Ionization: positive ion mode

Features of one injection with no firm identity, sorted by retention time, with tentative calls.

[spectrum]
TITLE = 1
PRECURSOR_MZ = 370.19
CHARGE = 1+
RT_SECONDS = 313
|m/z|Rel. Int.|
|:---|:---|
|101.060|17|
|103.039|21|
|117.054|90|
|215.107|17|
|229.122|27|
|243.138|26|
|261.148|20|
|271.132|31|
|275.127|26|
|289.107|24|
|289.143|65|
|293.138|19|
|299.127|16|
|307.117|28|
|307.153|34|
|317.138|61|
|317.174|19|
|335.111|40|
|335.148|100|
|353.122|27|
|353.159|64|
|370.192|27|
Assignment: Likely calcium adduct ion: CaC17H32NO5+.

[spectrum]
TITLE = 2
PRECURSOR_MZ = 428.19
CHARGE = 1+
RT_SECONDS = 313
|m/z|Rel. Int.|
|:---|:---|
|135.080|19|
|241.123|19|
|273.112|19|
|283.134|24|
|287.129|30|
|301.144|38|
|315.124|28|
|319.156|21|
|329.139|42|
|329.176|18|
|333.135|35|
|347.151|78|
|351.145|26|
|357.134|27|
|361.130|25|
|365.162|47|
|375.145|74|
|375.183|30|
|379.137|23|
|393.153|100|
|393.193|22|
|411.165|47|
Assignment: Low-mass fragments fit 135.080 C9H11O+.

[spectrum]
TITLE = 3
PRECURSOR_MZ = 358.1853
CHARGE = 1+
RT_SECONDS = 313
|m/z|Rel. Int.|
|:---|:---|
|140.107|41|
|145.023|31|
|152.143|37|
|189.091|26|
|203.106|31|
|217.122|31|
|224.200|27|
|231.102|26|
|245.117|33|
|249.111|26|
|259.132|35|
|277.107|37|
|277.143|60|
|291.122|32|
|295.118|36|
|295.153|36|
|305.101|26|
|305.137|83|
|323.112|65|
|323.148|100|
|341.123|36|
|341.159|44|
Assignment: Low-mass fragments fit 152.143 C10H18N+, 140.107 C8H14NO+.

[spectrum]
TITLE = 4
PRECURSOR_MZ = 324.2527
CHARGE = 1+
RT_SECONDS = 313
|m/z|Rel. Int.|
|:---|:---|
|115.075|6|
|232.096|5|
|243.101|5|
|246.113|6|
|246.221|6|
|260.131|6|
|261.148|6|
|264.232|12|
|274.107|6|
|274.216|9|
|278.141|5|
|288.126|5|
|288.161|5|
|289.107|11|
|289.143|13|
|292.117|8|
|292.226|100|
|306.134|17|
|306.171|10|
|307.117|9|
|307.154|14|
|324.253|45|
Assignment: Low-mass fragments fit 115.075 C6H11O2+.

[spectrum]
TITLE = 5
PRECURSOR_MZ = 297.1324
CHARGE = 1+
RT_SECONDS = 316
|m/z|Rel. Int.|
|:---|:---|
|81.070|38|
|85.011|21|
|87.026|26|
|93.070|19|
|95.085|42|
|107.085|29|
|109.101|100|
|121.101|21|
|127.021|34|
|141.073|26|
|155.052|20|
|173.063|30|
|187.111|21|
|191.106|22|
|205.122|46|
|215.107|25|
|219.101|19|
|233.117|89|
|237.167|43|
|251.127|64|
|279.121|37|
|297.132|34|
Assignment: Low-mass fragments fit 121.101 C9H13+, 109.101 C8H13+, 107.085 C8H11+, 95.085 C7H11+, 93.070 C7H9+, 81.070 C6H9+.

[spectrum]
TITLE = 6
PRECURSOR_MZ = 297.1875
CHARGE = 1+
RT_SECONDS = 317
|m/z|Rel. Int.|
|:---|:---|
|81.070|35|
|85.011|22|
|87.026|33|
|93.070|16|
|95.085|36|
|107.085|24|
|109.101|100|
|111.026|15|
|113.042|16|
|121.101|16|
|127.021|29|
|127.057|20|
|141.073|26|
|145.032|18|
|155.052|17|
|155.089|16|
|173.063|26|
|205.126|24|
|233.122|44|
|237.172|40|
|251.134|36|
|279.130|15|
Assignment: Low-mass fragments fit 121.101 C9H13+, 109.101 C8H13+, 107.085 C8H11+, 95.085 C7H11+, 93.070 C7H9+, 81.070 C6H9+.

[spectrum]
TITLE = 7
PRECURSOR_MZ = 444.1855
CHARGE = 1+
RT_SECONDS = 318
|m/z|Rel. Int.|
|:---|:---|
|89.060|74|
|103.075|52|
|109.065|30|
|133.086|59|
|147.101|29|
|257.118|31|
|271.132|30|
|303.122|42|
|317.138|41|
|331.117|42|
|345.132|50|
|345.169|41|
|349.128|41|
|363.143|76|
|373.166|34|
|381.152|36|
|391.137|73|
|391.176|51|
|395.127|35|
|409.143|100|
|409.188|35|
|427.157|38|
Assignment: Low-mass fragments fit 147.101 C7H15O3+, 109.065 C7H9O+, 103.075 C5H11O2+, 89.060 C4H9O2+. Often a marker: 89.060 (polyethylene glycol unit); isomers are possible.

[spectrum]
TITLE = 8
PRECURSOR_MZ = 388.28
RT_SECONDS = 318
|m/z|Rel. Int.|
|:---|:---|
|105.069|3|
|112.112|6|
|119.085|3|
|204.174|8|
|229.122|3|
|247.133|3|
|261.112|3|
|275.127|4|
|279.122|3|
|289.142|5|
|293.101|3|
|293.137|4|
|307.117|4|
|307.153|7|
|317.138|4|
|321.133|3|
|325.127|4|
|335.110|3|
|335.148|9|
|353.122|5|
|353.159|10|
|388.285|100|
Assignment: Low-mass fragments fit 119.085 C9H11+, 112.112 C7H14N+, 105.069 C8H9+.
